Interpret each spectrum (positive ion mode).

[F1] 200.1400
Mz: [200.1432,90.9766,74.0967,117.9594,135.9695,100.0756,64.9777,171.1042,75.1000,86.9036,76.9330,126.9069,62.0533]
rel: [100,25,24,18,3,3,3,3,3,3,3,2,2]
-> By mass alone: 100.0756 C5H10NO+, 74.0967 C4H12N+. Eluted at 9.1 min.

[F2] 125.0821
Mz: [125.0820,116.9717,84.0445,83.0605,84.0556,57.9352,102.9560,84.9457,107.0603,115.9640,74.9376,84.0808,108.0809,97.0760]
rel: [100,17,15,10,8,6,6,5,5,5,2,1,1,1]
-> Assigned ions: 84.0556 C3H6N3+, 83.0605 C4H7N2+. Ion formula probably C5H9N4+. Eluted at 9.2 min.

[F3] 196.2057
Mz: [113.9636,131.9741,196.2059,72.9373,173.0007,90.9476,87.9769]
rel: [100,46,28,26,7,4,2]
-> Reads as inorganic or metal-containing ion. (p = 0.80). Eluted at 9.1 min.

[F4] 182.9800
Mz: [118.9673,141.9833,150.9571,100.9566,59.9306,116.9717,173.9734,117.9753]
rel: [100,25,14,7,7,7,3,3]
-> Reads as inorganic or metal-containing ion. (p = 0.80). Eluted at 9.0 min.

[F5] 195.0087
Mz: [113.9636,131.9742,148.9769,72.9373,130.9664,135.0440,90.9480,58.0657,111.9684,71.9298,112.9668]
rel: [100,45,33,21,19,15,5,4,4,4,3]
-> Reads as inorganic or metal-containing ion. (p = 0.80). Eluted at 9.0 min.

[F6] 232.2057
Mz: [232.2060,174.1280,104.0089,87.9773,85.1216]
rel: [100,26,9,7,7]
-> Likely formula C16H25N ([M+H]+, ion C16H26N+). (p = 0.80). Eluted at 9.2 min.

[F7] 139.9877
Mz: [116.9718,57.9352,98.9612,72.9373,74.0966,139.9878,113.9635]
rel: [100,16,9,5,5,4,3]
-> Reads as inorganic or metal-containing ion. This scan alone may not settle the call. (p = 0.78). Eluted at 9.0 min.

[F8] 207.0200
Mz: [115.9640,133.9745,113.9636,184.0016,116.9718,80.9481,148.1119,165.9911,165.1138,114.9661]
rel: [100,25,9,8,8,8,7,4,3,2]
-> Reads as inorganic or metal-containing ion. This scan alone may not settle the call. (p = 0.78). Eluted at 9.1 min.

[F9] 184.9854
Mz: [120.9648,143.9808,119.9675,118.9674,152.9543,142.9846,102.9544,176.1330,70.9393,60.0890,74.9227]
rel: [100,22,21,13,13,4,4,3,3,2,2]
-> Reads as inorganic or metal-containing ion. (p = 0.80). Eluted at 9.2 min.

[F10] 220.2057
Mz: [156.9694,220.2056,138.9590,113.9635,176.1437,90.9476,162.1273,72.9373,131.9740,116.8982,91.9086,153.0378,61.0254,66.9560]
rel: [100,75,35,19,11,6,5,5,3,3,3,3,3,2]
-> Reads as inorganic or metal-containing ion. (p = 0.80). Eluted at 9.2 min.

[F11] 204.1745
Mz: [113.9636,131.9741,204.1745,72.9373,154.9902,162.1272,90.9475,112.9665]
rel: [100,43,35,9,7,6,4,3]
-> Ion formula probably C14H22N+. The call may need more than this one scan. Much of the strong signal is not assigned to this ion. Eluted at 9.1 min.

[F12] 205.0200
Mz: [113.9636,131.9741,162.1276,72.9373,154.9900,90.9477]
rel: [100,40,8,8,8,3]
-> Reads as inorganic or metal-containing ion. (p = 0.80). Eluted at 9.1 min.

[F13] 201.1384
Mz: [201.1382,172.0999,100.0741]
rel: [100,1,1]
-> Likely formula C13H16N2 ([M+H]+, ion C13H17N2+). This scan alone may not settle the call. (p = 0.84). Eluted at 9.2 min.

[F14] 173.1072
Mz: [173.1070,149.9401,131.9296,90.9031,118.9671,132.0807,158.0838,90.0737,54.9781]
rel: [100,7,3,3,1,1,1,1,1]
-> Reads as inorganic or metal-containing ion. (p = 0.80). Eluted at 9.2 min.

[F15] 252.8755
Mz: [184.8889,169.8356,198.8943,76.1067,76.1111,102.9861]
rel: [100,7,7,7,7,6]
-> Reads as inorganic or metal-containing ion. (p = 0.65). Eluted at 9.0 min.

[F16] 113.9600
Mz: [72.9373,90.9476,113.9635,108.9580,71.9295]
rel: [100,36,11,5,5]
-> Reads as inorganic or metal-containing ion. (p = 0.80). Eluted at 9.0 min.

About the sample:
Species: Rattus
Acquired on: Q Exactive
Study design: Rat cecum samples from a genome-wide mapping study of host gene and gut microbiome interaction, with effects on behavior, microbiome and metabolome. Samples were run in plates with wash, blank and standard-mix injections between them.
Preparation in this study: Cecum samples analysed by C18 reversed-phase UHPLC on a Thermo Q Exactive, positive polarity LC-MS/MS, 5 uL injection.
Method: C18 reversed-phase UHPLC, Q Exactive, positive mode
Material: cecum
Study: SEED - Rat Cecum
MassIVE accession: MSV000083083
